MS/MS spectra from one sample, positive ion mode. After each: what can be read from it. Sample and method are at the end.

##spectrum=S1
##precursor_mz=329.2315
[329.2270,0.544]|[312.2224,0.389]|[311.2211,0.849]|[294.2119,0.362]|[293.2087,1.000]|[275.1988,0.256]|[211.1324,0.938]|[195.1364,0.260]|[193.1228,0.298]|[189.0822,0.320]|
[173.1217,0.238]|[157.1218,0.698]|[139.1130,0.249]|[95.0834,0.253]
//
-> Mass differences fit H2O to 311.2211, 2 H2O to 293.2087, 3 H2O to 275.1988. No formula scored well. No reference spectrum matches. Observed at 4.8 min.

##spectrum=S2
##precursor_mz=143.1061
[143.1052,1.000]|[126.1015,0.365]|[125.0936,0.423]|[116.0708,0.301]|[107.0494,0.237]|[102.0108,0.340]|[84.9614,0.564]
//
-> The ion is C8H15O2+. This scan alone may not settle the call. Observed at 4.8 min.

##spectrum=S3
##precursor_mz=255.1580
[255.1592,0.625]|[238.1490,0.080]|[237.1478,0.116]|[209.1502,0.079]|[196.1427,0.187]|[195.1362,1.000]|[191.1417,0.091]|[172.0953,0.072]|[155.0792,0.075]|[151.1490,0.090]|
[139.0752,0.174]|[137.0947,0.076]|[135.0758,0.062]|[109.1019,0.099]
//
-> Mass differences fit H2O to 237.1478, C2H4O2 to 195.1362. Low-mass fragments fit 151.1490 C11H19+, 109.1019 C8H13+. No formula scored well. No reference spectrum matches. Observed at 4.8 min.

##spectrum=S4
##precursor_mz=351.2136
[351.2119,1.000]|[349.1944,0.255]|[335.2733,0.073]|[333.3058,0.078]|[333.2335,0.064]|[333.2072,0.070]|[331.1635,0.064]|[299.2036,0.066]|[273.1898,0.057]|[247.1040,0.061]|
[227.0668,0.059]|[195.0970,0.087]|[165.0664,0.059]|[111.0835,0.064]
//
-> Best ion formula, uncertain: C18H32NaO5+. This ion alone may not settle the call. Observed at 4.8 min.

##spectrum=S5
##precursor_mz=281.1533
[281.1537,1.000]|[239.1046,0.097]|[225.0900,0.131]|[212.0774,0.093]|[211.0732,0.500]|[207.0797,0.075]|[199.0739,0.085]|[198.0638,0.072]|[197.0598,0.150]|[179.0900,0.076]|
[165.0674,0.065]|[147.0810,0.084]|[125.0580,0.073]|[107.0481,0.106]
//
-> Mass differences fit C3H6 to 239.1046, C4H8 to 225.0900. Best ion formula, uncertain: C19H21O2+. Observed at 4.8 min.

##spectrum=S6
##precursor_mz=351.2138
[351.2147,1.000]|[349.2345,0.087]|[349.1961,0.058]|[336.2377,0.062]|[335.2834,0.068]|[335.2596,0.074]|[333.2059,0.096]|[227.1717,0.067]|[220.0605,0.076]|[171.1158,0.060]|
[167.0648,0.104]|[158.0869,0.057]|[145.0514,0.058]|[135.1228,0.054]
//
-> Best ion formula, uncertain: C18H32NaO5+. This ion alone may not settle the call. Observed at 4.8 min.

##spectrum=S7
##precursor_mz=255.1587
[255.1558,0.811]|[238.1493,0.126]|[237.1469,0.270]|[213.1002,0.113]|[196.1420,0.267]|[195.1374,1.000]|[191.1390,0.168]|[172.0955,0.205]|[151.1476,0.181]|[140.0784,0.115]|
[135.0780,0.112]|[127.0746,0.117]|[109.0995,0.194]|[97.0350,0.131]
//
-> Mass differences fit H2O to 237.1469, C2H4O2 to 195.1374, C6H10O4 to 109.0995. Formula candidates: C14H23O4+ 0.59. The first would be C14H22O4 as [M+H]+. Assuming C14H23O4+: main product ions: 195.1374 C12H19O2+, 151.1476 C11H19+, 127.0746 C7H11O2+. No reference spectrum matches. Observed at 4.8 min.

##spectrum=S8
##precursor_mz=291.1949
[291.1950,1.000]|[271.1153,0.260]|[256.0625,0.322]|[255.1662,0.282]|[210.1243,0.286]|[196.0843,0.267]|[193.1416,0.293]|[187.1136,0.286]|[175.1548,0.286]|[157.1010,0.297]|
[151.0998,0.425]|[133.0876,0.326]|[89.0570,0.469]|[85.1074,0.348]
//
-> Best ion formula, uncertain: C18H27O3+. This scan alone may not settle the call. Some main peaks are unassigned, so the spectrum may be mixed. Observed at 4.8 min.

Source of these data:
Listed for the study as a whole: Homo sapiens, environmental samples
Acquired on: maXis
Preparation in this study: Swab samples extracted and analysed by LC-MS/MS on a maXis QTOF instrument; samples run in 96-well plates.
Material: house wall surface
Dataset: Amazon skin and environmental samples
